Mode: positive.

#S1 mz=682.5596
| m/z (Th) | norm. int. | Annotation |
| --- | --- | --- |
| 252.2685 | 11 | C17H34N+ |
| 264.2686 | 100 | C18H34N+ |
| 282.2791 | 11 | C18H36NO+ |
| 504.5142 | 5 | C34H66NO+ |
| 520.5084 | 4 |  |
Identity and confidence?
A weak lead: HexCer 34:1;O2, C40H77NO8, [M+H-H2O]+. Confidence 0.60. Eluted at 53.3 min.

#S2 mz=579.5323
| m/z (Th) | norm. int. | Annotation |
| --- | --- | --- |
| 95.0856 | 46 | C7H11+ |
| 97.1012 | 21 | C7H13+ |
| 109.1012 | 36 | C8H13+ |
| 111.1168 | 10 | C8H15+ |
| 121.1013 | 3 | C9H13+ |
| 123.1168 | 21 | C9H15+ |
| 137.1323 | 9 | C10H17+ |
| 239.2365 | 13 | C16H31O+ |
| 267.2680 | 9 | C18H35O+ |
| 579.5332 | 100 | C37H71O4+ (precursor) |
What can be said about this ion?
Ion formula probably C37H71O4+. Eluted at 53.3 min.

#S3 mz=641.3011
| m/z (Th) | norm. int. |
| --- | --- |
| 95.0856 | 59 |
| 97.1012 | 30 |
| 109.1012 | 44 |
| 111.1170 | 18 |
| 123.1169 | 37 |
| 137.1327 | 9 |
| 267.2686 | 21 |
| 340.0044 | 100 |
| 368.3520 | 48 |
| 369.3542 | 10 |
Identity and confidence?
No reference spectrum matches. No formula scored well. Fragments with one fitting formula: 137.1327 C10H17+, 123.1169 C9H15+, 111.1170 C8H15+, 109.1012 C8H13+, 97.1012 C7H13+, 95.0856 C7H11+. Eluted at 53.7 min.

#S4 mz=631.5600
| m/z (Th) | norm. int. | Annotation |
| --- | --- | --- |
| 93.0698 | 37 | C7H9+ |
| 95.0856 | 100 | C7H11+ |
| 97.1012 | 42 | C7H13+ |
| 107.0854 | 24 | C8H11+ |
| 109.1011 | 53 | C8H13+ |
| 111.1167 | 20 | C8H15+ |
| 121.1010 | 34 | C9H13+ |
| 123.1165 | 20 | C9H15+ |
| 135.1165 | 31 | C10H15+ |
| 149.1319 | 11 | C11H17+ |
Best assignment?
Ion formula probably C41H75O4+. Eluted at 53.9 min.

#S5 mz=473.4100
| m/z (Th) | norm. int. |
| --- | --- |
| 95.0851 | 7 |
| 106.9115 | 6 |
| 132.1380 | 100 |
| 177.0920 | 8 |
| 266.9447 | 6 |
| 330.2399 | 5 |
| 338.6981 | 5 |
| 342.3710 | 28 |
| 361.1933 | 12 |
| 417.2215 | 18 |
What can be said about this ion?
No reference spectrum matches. Formula candidates: C30H53N2O2+ (51% of fragment height). Fragments with one fitting formula: 132.1380 C7H18NO+, 95.0851 C7H11+. Eluted at 54.2 min.

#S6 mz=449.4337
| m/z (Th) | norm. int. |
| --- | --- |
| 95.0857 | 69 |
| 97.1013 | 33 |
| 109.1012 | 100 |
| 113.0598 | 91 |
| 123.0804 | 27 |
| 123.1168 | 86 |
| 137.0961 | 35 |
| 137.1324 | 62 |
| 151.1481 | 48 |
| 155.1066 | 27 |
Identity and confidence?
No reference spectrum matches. Formula candidates: C30H57O2+ (100% of fragment height). If C30H57O2+: main product ions: 155.1066 C9H15O2+, 151.1481 C11H19+, 137.1324 C10H17+, 137.0961 C9H13O+, 123.1168 C9H15+, 123.0804 C8H11O+, 113.0598 C6H9O2+, 109.1012 C8H13+, 97.1013 C7H13+, 95.0857 C7H11+. Eluted at 54.6 min.

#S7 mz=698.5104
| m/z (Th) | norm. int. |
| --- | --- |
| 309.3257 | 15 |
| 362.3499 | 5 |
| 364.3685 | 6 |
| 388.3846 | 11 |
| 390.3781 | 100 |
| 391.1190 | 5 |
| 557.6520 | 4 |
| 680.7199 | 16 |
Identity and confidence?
The ion is C39H73NO7P+. This scan alone may not settle the call. Eluted at 54.8 min.

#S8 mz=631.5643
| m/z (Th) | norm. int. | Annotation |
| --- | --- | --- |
| 93.0699 | 8 | C7H9+ |
| 95.0855 | 56 | C7H11+ |
| 97.1012 | 19 | C7H13+ |
| 109.1011 | 35 | C8H13+ |
| 111.1167 | 8 | C8H15+ |
| 121.1010 | 12 | C9H13+ |
| 123.1167 | 19 | C9H15+ |
| 135.1166 | 8 | C10H15+ |
| 291.2676 | 8 | C20H35O+ |
| 631.5648 | 100 | C41H75O4+ (precursor) |
Identity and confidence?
Ion formula probably C41H75O4+. Eluted at 54.9 min.

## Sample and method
Organism: Homo sapiens
Mass spectrometer: LTQ Orbitrap Velos
Sample: time: 48 h; treatment: mock infection; method: lipidomics LC-MS/MS positive mode, HSS T3 column, LTQ Orbitrap Velos; material: primary human airway epithelial cells
Project: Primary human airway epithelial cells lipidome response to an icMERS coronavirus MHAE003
